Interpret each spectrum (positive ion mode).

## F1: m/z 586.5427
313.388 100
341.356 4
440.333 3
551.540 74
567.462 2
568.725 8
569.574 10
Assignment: Tentative composition C35H72NO5+. This scan alone may not settle the call. Much of the strong signal is not assigned to this ion. Elutes at 23.4 min.

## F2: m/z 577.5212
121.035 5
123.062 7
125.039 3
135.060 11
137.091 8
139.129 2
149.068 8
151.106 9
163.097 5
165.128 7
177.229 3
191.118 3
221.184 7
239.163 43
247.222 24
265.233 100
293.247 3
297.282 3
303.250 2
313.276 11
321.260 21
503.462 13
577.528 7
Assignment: The ion is C37H69O4+. This scan alone may not settle the call. Much of the strong signal is not assigned to this ion. Elutes at 23.4 min.

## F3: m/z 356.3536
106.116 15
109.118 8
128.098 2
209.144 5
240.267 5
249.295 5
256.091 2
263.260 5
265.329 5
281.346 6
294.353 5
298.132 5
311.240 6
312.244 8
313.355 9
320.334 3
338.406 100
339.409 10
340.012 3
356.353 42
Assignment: Tentative composition C22H46NO2+. Much of the strong signal is not assigned to this ion. Elutes at 23.5 min.

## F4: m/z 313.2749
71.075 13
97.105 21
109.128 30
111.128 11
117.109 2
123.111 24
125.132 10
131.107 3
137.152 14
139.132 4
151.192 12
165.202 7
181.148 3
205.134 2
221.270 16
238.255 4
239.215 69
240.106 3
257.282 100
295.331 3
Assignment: The ion is C19H37O3+. This scan alone may not settle the call. Much of the strong signal is not assigned to this ion. Elutes at 23.5 min.

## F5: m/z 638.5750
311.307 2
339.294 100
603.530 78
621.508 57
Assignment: The ion is C39H76NO5+. Elutes at 23.5 min.

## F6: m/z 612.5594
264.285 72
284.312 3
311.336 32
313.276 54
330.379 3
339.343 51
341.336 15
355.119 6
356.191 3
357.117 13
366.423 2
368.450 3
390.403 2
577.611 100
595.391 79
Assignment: Tentative composition C37H74NO5+. Much of the strong signal is not assigned to this ion. Elutes at 23.6 min.

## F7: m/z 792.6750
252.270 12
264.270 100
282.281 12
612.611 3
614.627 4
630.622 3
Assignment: Probably HexCer 42:2;O2, C48H91NO8, as [M+H-H2O]+. Elutes at 23.6 min.
Assigned peaks: 252.270 C17H34N+ | 264.270 C18H34N+ | 282.281 C18H36NO+ | 614.627 C42H80NO+

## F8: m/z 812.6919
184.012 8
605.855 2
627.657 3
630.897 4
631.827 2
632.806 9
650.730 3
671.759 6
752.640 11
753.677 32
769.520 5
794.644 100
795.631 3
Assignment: Tentative composition C48H92NO8+. The selected precursor is its M+2 isotope peak. Elutes at 23.7 min.

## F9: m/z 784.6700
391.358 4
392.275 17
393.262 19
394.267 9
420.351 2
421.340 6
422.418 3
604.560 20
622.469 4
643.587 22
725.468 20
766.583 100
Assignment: Tentative composition C46H90NO8+. This scan alone may not settle the call. Much of the strong signal is not assigned to this ion. Elutes at 23.7 min.

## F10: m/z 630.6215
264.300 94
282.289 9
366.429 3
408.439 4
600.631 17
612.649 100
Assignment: The ion is C42H80NO2+. This scan alone may not settle the call. Much of the strong signal is not assigned to this ion. Elutes at 23.7 min.

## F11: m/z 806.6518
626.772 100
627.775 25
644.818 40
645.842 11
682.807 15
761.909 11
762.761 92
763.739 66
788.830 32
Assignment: Tentative composition C46H89NNaO8+. Another ion of the same compound would help confirm this. Elutes at 23.7 min.

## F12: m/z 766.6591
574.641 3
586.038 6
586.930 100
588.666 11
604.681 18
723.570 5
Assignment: The ion is C46H88NO7+. This scan alone may not settle the call. Much of the strong signal is not assigned to this ion. Elutes at 23.7 min.

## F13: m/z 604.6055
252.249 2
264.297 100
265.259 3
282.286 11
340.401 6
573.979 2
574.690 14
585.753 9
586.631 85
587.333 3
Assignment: Tentative composition C40H78NO2+. This scan alone may not settle the call. Much of the strong signal is not assigned to this ion. Elutes at 23.7 min.

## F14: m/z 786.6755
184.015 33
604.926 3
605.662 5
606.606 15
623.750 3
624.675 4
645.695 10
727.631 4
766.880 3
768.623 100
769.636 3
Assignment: Tentative composition C46H90NO8+. The selected precursor is its M+2 isotope peak. Elutes at 23.8 min.

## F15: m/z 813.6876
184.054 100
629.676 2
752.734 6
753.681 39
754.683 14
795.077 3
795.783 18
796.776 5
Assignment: Ion C47H94N2O6P+, likely [M+H]+ of C47H93N2O6P; structure open. This scan alone may not settle the call. Elutes at 23.8 min.

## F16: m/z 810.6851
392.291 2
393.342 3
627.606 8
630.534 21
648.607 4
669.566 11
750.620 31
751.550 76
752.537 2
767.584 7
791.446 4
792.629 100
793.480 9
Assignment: Tentative composition C48H92NO8+. This scan alone may not settle the call. Much of the strong signal is not assigned to this ion. Elutes at 23.8 min.

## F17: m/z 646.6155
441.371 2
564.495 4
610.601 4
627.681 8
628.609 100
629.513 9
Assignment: Tentative composition C42H80NO3+. Elutes at 23.9 min.

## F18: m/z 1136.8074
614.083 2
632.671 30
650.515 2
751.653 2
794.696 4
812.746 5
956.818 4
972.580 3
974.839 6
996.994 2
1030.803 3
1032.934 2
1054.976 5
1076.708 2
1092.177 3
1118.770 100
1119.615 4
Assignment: Tentative composition C60H114NO18+. This scan alone may not settle the call. Elutes at 23.9 min.

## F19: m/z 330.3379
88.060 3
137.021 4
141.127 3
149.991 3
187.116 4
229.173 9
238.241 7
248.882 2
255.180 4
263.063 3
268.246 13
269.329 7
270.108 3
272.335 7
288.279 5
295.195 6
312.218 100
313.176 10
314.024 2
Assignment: Tentative composition C20H44NO2+. Much of the strong signal is not assigned to this ion. Elutes at 23.9 min.

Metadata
Organism or sample type: Homo sapiens
MS platform: LTQ Orbitrap Velos
Study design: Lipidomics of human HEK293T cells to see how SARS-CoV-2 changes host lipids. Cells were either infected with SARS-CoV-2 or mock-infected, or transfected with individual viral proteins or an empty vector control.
Strain: HEK293T
Treatment: viral protein orf7b plasmid
Time: 48 h
Material: cells
Title: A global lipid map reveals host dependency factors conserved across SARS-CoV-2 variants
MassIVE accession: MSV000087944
